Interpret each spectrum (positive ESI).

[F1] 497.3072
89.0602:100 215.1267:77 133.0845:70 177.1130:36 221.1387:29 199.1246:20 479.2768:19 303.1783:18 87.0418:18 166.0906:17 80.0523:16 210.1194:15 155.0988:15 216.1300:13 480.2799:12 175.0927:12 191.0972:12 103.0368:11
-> Neutral losses: NH3 to 480.2799. Low-mass fragments fit 89.0602 C4H9O2+. Often a marker: 89.0602 (polyethylene glycol unit); isomers are possible. Formula: undetermined. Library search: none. Retention 3.8 min.

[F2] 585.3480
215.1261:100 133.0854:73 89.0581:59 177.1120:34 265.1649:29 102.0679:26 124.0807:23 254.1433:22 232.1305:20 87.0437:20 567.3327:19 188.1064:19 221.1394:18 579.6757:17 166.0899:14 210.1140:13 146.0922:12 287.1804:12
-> Ion formula probably C27H53O13+. A better scan would help confirm this. Retention 3.9 min.

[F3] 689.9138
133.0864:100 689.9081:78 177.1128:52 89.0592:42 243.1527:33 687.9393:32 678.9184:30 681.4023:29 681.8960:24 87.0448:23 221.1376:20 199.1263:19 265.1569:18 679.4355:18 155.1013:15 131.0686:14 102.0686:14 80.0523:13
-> Low-mass fragments fit 133.0864 C6H13O3+, 89.0592 C4H9O2+. Often a marker: 133.0864 (polyethylene glycol unit), 89.0592 (polyethylene glycol unit); isomers are possible. Formula: undetermined. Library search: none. Retention 3.8 min.

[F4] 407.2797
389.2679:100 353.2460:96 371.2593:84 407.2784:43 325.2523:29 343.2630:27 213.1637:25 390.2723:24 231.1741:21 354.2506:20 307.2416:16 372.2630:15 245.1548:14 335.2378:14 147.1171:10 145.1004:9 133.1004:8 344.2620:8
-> Tentatively 3-alpha-7-beta-12-keto, CC(CCC(=O)O)C1CCC2C3C(O)CC4CC(O)CCC4(C)C3CC(=O)C12C (C24H38O5, [M+H]+). Class: Steroids and steroid derivatives. Retention 3.8 min.
Assigned peaks: m/z 133.1004 C10H13+ | m/z 145.1004 C11H13+ | m/z 147.1171 C11H15+ | m/z 213.1637 C16H21+ | m/z 231.1741 C16H23O+ | m/z 307.2416 C23H31+ | m/z 325.2523 C23H33O+ (loss of CH6O4) | m/z 335.2378 C24H31O+ (loss of H8O4) | m/z 343.2630 C23H35O2+ (loss of CH2O2 + H2O) | m/z 353.2460 C24H33O2+ (loss of 3 H2O) | m/z 389.2679 C24H37O4+ (loss of H2O) | m/z 407.2784 C24H39O5+ (precursor)
Chance of each structure for C24H38O5 [M+H]+: 0.55 3-alpha-7-beta-12-keto, CC(CCC(=O)O)C1CCC2C3C(O)CC4CC(O)CCC4(C)C3CC(=O)C12C | 0.05 3alpha,12beta-Dihydroxy-11-oxo-5beta-cholan-24-oic Acid, CC(CCC(=O)O)C1CCC2C3CCC4CC(O)CCC4(C)C3C(=O)C(O)C12C | 0.04 CC(CCC(=O)O)C1CC(=O)C2C3CCC4CC(O)CCC4(C)C3CC(O)C12C | 0.36 none of these

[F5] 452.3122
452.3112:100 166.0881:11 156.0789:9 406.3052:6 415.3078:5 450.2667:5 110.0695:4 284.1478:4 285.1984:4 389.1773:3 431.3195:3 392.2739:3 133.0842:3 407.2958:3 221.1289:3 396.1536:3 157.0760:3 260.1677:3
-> Ion formula probably C27H43NNaO3+. Another ion of the same compound would help confirm this. Retention 4.1 min.

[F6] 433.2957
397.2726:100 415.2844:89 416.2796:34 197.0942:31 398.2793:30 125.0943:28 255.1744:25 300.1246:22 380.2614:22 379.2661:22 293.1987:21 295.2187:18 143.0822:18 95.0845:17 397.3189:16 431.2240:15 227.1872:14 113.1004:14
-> Ion formula probably C26H41O5+. Retention 4.1 min.

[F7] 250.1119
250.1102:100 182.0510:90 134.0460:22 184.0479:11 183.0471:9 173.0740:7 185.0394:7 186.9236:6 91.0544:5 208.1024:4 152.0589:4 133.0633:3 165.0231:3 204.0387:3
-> Low-mass fragments fit 134.0460 C5H4N5+, 91.0544 C7H7+. Formula: undetermined. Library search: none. Retention 4.1 min.

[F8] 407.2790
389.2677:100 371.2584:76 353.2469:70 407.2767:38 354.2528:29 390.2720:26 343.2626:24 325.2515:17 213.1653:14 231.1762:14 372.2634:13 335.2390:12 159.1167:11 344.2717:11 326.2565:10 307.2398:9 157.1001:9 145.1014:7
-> Tentatively 3-alpha-7-beta-12-keto, CC(CCC(=O)O)C1CCC2C3C(O)CC4CC(O)CCC4(C)C3CC(=O)C12C (C24H38O5, [M+H]+). Class: Steroids and steroid derivatives. Retention 3.8 min.
Assigned peaks: m/z 145.1014 C11H13+ | m/z 157.1001 C12H13+ | m/z 159.1167 C12H15+ | m/z 325.2515 C23H33O+ (loss of CH6O4) | m/z 343.2626 C23H35O2+ (loss of CH2O2 + H2O) | m/z 344.2717 C23H36O2+• | m/z 353.2469 C24H33O2+ (loss of 3 H2O) | m/z 371.2584 C24H35O3+ (loss of 2 H2O) | m/z 389.2677 C24H37O4+ (loss of H2O) | m/z 407.2767 C24H39O5+ (precursor)
Chance of each structure for C24H38O5 [M+H]+: 0.55 3-alpha-7-beta-12-keto, CC(CCC(=O)O)C1CCC2C3C(O)CC4CC(O)CCC4(C)C3CC(=O)C12C | 0.05 3alpha,12beta-Dihydroxy-11-oxo-5beta-cholan-24-oic Acid, CC(CCC(=O)O)C1CCC2C3CCC4CC(O)CCC4(C)C3C(=O)C(O)C12C | 0.04 CC(CCC(=O)O)C1CC(=O)C2C3CCC4CC(O)CCC4(C)C3CC(O)C12C | 0.36 none of these

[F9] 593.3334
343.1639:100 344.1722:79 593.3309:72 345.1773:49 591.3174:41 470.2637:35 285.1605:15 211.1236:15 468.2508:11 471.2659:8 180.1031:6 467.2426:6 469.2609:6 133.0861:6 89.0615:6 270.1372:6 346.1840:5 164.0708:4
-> C33H45N4O6+; most likely C33H44N4O6 as [M+H]+. No structure assigned. Retention 3.8 min.
Assigned peaks: m/z 164.0708 C9H10NO2+ | m/z 211.1236 C14H15N2+ | m/z 285.1605 C17H21N2O2+ | m/z 343.1639 C19H23N2O4+ | m/z 344.1722 C19H24N2O4+• | m/z 345.1773 C14H25N4O6+ | m/z 467.2426 C28H35O6+ | m/z 468.2508 C31H34NO3+ | m/z 470.2637 C26H36N3O5+ | m/z 593.3309 C33H45N4O6+ (precursor)
Chance of each structure for C33H44N4O6 [M+H]+: 0.12 CCC1=C(C)C(=O)NC1CC1=NC(=Cc2[nH]c(CC3NC(=O)C(CC)C3C)c(C)c2CCC(=O)O)C(CCC(=O)O)=C1C (in silico) | 0.04 CCC=C(C)C(Cc1[nH]c(C=C2N=C(CC3NC(=O)C(C)=C3CC)C(C)=C2CCC(=O)O)c(CCC(=O)O)c1C)NC=O | 0.84 none of these

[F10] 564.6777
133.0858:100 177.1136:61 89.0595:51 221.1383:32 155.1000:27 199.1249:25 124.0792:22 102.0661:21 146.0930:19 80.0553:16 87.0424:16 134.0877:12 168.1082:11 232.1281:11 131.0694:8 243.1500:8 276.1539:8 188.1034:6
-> Low-mass fragments fit 133.0858 C6H13O3+, 102.0661 C3H8N3O+, 89.0595 C4H9O2+. Often a marker: 133.0858 (polyethylene glycol unit), 89.0595 (polyethylene glycol unit); isomers are possible. Formula: undetermined. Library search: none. Retention 3.9 min.

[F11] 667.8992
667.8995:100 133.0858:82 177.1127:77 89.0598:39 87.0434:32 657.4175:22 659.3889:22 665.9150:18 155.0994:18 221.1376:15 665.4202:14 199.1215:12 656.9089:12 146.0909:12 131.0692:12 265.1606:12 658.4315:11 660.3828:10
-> Low-mass fragments fit 133.0858 C6H13O3+, 89.0598 C4H9O2+, 87.0434 C4H7O2+. Often a marker: 133.0858 (polyethylene glycol unit), 89.0598 (polyethylene glycol unit); isomers are possible. Formula: undetermined. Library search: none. Retention 3.7 min.

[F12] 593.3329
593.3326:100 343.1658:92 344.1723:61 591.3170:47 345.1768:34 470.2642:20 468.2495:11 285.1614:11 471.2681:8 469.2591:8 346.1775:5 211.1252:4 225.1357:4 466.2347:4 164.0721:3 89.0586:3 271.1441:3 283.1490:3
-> C33H45N4O6+; most likely C33H44N4O6 as [M+H]+. No structure assigned. Class: Tetrapyrroles and derivatives. Retention 3.8 min.
Assigned peaks: m/z 343.1658 C19H23N2O4+ | m/z 344.1723 C19H24N2O4+• | m/z 345.1768 C14H25N4O6+ | m/z 468.2495 C26H34N3O5+ | m/z 469.2591 C28H37O6+ | m/z 470.2642 C26H36N3O5+ | m/z 593.3326 C33H45N4O6+ (precursor)
Chance of each structure for C33H44N4O6 [M+H]+: 0.12 CCC1=C(C)C(=O)NC1CC1=NC(=Cc2[nH]c(CC3NC(=O)C(CC)C3C)c(C)c2CCC(=O)O)C(CCC(=O)O)=C1C (in silico) | 0.04 CCC=C(C)C(Cc1[nH]c(C=C2N=C(CC3NC(=O)C(C)=C3CC)C(C)=C2CCC(=O)O)c(CCC(=O)O)c1C)NC=O | 0.84 none of these

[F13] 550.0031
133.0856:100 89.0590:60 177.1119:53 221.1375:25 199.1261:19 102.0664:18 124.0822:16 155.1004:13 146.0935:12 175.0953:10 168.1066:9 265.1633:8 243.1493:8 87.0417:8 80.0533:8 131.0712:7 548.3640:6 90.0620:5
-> Low-mass fragments fit 133.0856 C6H13O3+, 89.0590 C4H9O2+. Often a marker: 133.0856 (polyethylene glycol unit), 89.0590 (polyethylene glycol unit); isomers are possible. Formula: undetermined. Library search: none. Retention 3.9 min.

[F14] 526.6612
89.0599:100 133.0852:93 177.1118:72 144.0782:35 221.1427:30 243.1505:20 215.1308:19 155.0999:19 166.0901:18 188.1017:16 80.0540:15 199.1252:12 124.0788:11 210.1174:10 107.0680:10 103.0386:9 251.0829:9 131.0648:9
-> Low-mass fragments fit 103.0386 C4H7O3+, 89.0599 C4H9O2+. Often a marker: 89.0599 (polyethylene glycol unit); isomers are possible. Formula: undetermined. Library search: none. Retention 3.9 min.

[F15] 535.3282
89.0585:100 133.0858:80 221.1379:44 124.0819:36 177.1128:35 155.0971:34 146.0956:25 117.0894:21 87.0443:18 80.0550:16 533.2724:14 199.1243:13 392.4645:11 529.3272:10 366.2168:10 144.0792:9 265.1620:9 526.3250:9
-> Ion formula probably C30H47O8+. A better scan would help confirm this. Retention 3.9 min.

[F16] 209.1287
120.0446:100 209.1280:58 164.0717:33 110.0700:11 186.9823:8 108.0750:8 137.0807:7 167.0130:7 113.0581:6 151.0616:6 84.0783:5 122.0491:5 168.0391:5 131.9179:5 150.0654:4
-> Ion formula probably C11H17N2O2+. Retention 3.7 min.
Assigned peaks: m/z 120.0446 C7H6NO+ (loss of C4H11NO) | m/z 209.1280 C11H17N2O2+ (precursor)

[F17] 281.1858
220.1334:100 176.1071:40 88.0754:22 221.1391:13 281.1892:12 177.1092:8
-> C15H25N2O3+; most likely C15H24N2O3 as [M+H]+. No structure assigned. Class: Benzene and substituted derivatives. Retention 4.0 min.
Assigned peaks: m/z 88.0754 C4H10NO+ | m/z 176.1071 C11H14NO+ | m/z 220.1334 C13H18NO2+ (loss of C2H7NO)
Chance of each structure for C15H24N2O3 [M+H]+: 0.48 Tetracaine N-oxide, CCCCNc1ccc(C(=O)OCC[N+](C)(C)[O-])cc1 | 0.05 CCCCNc1ccc(C(=O)OCCNCCO)cc1 (in silico) | 0.47 none of these

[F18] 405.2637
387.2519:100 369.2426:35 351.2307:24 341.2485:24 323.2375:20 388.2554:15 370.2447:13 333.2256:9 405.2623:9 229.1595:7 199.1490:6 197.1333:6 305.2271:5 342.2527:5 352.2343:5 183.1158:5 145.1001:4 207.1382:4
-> C24H37O5+; most likely C24H36O5 as [M+H]+. No structure assigned. Class: Steroids and steroid derivatives. Retention 4.0 min.
Assigned peaks: m/z 183.1158 C14H15+ | m/z 305.2271 C23H29+ | m/z 323.2375 C23H31O+ (loss of CH6O4) | m/z 341.2485 C23H33O2+ (loss of CH2O2 + H2O) | m/z 351.2307 C24H31O2+ (loss of 3 H2O) | m/z 369.2426 C24H33O3+ (loss of 2 H2O) | m/z 387.2519 C24H35O4+ (loss of H2O) | m/z 405.2623 C24H37O5+ (precursor)
Chance of each structure for C24H36O5 [M+H]+: 0.19 7beta-hydroxy-3,12-dioxo-5beta-cholan-24-oate, CC(CCC(=O)O)C1CCC2C3C(O)CC4CC(=O)CCC4(C)C3CC(=O)C12C | 0.05 3alpha-Hydroxy-1,7-dioxo-5beta-cholan-24-oic Acid, CC(CCC(=O)O)C1CCC2C3C(=O)CC4CC(O)CC(=O)C4(C)C3CCC12C | 0.05 6,7-diketolithocholic acid, CC(CCC(=O)O)C1CCC2C3C(=O)C(=O)C4CC(O)CCC4(C)C3CCC12C | 0.03 2beta,3beta-Dihydroxy-6-oxo-5alpha-chol-7-en-24-oic acid, CC(CCC(=O)O)C1CCC2C3=CC(=O)C4CC(O)C(O)CC4(C)C3CCC21C | 0.68 none of these

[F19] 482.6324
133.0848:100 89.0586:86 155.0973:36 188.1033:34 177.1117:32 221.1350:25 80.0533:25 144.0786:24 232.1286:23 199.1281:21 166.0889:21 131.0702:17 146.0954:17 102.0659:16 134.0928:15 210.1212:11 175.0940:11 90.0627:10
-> Low-mass fragments fit 131.0702 C6H11O3+, 102.0659 C3H8N3O+. Formula: undetermined. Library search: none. Retention 3.8 min.

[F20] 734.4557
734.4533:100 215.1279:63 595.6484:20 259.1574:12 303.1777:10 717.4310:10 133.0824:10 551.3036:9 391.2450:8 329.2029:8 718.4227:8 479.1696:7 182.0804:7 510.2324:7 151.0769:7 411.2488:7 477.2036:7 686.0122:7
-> Ion formula probably C33H68NO16+. A better scan would help confirm this. Retention 4.0 min.

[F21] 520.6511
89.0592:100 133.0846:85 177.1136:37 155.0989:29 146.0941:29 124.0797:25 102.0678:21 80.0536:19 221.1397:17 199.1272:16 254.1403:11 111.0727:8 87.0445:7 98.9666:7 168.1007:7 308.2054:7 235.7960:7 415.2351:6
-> Low-mass fragments fit 89.0592 C4H9O2+, 87.0445 C4H7O2+. Often a marker: 89.0592 (polyethylene glycol unit); isomers are possible. Formula: undetermined. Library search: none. Retention 3.9 min.

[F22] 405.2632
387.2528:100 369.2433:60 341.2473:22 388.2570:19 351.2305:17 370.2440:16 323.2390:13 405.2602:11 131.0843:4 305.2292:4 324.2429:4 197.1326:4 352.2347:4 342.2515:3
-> C24H37O5+; most likely C24H36O5 as [M+H]+. No structure assigned. Class: Steroids and steroid derivatives. Retention 4.1 min.
Assigned peaks: m/z 341.2473 C23H33O2+ (loss of CH2O2 + H2O) | m/z 351.2305 C24H31O2+ (loss of 3 H2O) | m/z 369.2433 C24H33O3+ (loss of 2 H2O) | m/z 387.2528 C24H35O4+ (loss of H2O) | m/z 405.2602 C24H37O5+ (precursor)
Chance of each structure for C24H36O5 [M+H]+: 0.19 7beta-hydroxy-3,12-dioxo-5beta-cholan-24-oate, CC(CCC(=O)O)C1CCC2C3C(O)CC4CC(=O)CCC4(C)C3CC(=O)C12C | 0.05 3alpha-Hydroxy-1,7-dioxo-5beta-cholan-24-oic Acid, CC(CCC(=O)O)C1CCC2C3C(=O)CC4CC(O)CC(=O)C4(C)C3CCC12C | 0.05 6,7-diketolithocholic acid, CC(CCC(=O)O)C1CCC2C3C(=O)C(=O)C4CC(O)CCC4(C)C3CCC12C | 0.03 2beta,3beta-Dihydroxy-6-oxo-5alpha-chol-7-en-24-oic acid, CC(CCC(=O)O)C1CCC2C3=CC(=O)C4CC(O)C(O)CC4(C)C3CCC21C | 0.68 none of these

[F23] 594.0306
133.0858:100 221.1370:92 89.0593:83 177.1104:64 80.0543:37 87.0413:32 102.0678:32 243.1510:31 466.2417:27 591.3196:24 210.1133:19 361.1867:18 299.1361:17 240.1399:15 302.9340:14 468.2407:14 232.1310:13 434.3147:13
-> Low-mass fragments fit 133.0858 C6H13O3+, 89.0593 C4H9O2+. Often a marker: 133.0858 (polyethylene glycol unit), 89.0593 (polyethylene glycol unit); isomers are possible. Formula: undetermined. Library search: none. Retention 4.0 min.

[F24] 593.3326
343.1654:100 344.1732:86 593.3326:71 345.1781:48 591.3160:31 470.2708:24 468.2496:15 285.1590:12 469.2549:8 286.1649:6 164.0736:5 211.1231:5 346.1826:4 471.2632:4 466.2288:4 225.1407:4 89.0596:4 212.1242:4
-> C33H45N4O6+; most likely C33H44N4O6 as [M+H]+. No structure assigned. Retention 3.8 min.
Assigned peaks: m/z 211.1231 C14H15N2+ | m/z 285.1590 C17H21N2O2+ | m/z 343.1654 C19H23N2O4+ | m/z 344.1732 C19H24N2O4+• | m/z 468.2496 C26H34N3O5+ | m/z 471.2632 C30H35N2O3+ | m/z 593.3326 C33H45N4O6+ (precursor)
Chance of each structure for C33H44N4O6 [M+H]+: 0.12 CCC1=C(C)C(=O)NC1CC1=NC(=Cc2[nH]c(CC3NC(=O)C(CC)C3C)c(C)c2CCC(=O)O)C(CCC(=O)O)=C1C (in silico) | 0.04 CCC=C(C)C(Cc1[nH]c(C=C2N=C(CC3NC(=O)C(C)=C3CC)C(C)=C2CCC(=O)O)c(CCC(=O)O)c1C)NC=O | 0.84 none of these

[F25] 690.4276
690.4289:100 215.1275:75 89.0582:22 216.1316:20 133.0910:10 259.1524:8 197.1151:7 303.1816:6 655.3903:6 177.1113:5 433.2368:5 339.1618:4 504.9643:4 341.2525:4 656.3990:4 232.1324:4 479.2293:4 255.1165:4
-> Ion formula probably C31H64NO15+. Another ion of the same compound would help confirm this. Retention 4.0 min.
Assigned peaks: m/z 177.1113 C8H17O4+ | m/z 215.1275 C11H19O4+ | m/z 232.1324 C14H18NO2+ | m/z 255.1165 C20H15+ | m/z 259.1524 C13H23O5+ | m/z 655.3903 C31H59O14+ (loss of H2O + NH3) | m/z 690.4289 C31H64NO15+ (precursor)

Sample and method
Species: Homo sapiens
Acquired on: maXis impact HD
Material: stool (fecal swab)
Extract: 90% ethanol-water
Method: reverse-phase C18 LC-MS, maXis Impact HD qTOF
Title: American Gut Phase 1 - Metabolomics
